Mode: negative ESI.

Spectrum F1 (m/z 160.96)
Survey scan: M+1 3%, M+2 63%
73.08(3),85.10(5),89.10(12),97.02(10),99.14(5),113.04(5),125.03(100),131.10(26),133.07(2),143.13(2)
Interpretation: Tentative composition C6H3Cl2O-. Possibly formed in the source. Elutes at 2068 s. Collision energy 35.

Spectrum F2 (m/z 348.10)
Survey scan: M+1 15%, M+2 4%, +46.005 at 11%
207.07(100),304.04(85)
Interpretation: [M-H]- of C16H19N3O4S; a weak lead is Ampicillin, CC1(C)SC2C(NC(=O)C(N)c3ccccc3)C(=O)N2C1C(=O)O or something close to it. This scan alone may not settle the call. Elutes at 2058 s. Collision energy 35.
Possible structures for C16H19N3O4S [M-H]- (probability): 56% Ampicillin, CC1(C)SC2C(NC(=O)C(N)c3ccccc3)C(=O)N2C1C(=O)O; 6% CC1(C)SC2CN(NC(=O)Cc3ccccc3)C(=O)N2C1C(=O)O; 6% Penicillin T, CC1(C)SC2C(NC(=O)Cc3ccc(N)cc3)C(=O)N2C1C(=O)O; 4% cephradine, CC1=C(C(=O)O)N2C(=O)C(NC(=O)C(N)C3=CCC=CC3)C2SC1; 28% something else

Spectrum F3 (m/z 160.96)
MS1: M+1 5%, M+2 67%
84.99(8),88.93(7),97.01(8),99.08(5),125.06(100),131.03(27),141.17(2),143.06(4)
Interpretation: Tentative composition C6H3Cl2O-. Possibly formed in the source. Elutes at 2066 s. Collision energy 35.

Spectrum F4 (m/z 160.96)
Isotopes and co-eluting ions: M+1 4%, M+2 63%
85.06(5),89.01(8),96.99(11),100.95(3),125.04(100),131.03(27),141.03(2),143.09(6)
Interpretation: Tentative composition C6H3Cl2O-. Possibly formed in the source. Elutes at 2077 s. Collision energy 35.

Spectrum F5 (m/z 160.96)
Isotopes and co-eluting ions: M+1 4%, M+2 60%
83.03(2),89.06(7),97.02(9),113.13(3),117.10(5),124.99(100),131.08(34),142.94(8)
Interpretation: Tentative composition C6H3Cl2O-. Possibly formed in the source. Elutes at 2075 s. Collision energy 35.

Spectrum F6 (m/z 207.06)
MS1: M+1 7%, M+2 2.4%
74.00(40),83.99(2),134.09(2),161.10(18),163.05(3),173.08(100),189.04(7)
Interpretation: Tentative composition C10H11N2OS-. Possibly formed in the source. Elutes at 2063 s. Collision energy 35.

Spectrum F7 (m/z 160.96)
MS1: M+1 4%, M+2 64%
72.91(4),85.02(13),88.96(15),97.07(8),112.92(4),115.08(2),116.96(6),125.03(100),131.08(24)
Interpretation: Tentative composition C6H3Cl2O-. Possibly formed in the source. Elutes at 2059 s. Collision energy 35.

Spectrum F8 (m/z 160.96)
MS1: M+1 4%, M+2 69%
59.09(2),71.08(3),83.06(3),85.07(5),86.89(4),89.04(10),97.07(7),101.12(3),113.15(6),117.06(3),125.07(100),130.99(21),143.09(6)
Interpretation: Tentative composition C6H3Cl2O-. Possibly formed in the source. Elutes at 2071 s. Collision energy 35.

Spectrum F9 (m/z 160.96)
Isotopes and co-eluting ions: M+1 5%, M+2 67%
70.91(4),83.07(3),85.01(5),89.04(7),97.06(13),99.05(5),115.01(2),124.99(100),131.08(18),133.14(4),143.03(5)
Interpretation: Tentative composition C6H3Cl2O-. Possibly formed in the source. Elutes at 2064 s. Collision energy 35.

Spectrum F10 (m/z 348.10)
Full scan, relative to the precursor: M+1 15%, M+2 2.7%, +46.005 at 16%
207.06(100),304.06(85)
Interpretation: [M-H]- of C16H19N3O4S; a weak lead is Ampicillin, CC1(C)SC2C(NC(=O)C(N)c3ccccc3)C(=O)N2C1C(=O)O or something close to it. This scan alone may not settle the call. Elutes at 2076 s. Collision energy 35.
Possible structures for C16H19N3O4S [M-H]- (probability): 56% Ampicillin, CC1(C)SC2C(NC(=O)C(N)c3ccccc3)C(=O)N2C1C(=O)O; 6% CC1(C)SC2CN(NC(=O)Cc3ccccc3)C(=O)N2C1C(=O)O; 6% Penicillin T, CC1(C)SC2C(NC(=O)Cc3ccc(N)cc3)C(=O)N2C1C(=O)O; 4% cephradine, CC1=C(C(=O)O)N2C(=O)C(NC(=O)C(N)C3=CCC=CC3)C2SC1; 28% something else

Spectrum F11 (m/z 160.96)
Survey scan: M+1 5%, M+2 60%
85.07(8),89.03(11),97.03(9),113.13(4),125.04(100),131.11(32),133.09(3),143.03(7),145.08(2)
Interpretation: Tentative composition C6H3Cl2O-. Possibly formed in the source. Elutes at 2070 s. Collision energy 35.

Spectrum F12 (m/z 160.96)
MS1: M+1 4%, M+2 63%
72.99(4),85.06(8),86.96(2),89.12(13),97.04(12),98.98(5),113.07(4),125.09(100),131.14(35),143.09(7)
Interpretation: Tentative composition C6H3Cl2O-. Possibly formed in the source. Elutes at 2073 s. Collision energy 35.

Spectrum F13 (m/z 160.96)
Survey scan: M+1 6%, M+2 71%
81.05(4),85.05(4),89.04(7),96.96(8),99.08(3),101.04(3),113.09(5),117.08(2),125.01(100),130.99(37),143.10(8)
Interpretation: Tentative composition C6H3Cl2O-. Possibly formed in the source. Elutes at 2078 s. Collision energy 35.

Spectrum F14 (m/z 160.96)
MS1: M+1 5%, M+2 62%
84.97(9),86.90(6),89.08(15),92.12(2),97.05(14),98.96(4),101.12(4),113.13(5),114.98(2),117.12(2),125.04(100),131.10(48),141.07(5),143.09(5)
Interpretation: Tentative composition C6H3Cl2O-. Possibly formed in the source. Elutes at 2062 s. Collision energy 35.

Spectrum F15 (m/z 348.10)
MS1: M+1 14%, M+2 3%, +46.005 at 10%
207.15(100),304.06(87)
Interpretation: Tentative composition C16H18N3O4S-. This scan alone may not settle the call. Elutes at 2065 s. Collision energy 35.

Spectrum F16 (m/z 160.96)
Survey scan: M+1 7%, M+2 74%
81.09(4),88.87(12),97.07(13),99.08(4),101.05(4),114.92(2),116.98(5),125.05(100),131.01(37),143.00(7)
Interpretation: Tentative composition C6H3Cl2O-. Possibly formed in the source. Elutes at 2061 s. Collision energy 35.

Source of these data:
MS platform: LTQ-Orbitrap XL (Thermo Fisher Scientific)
Sample: blank injection
Data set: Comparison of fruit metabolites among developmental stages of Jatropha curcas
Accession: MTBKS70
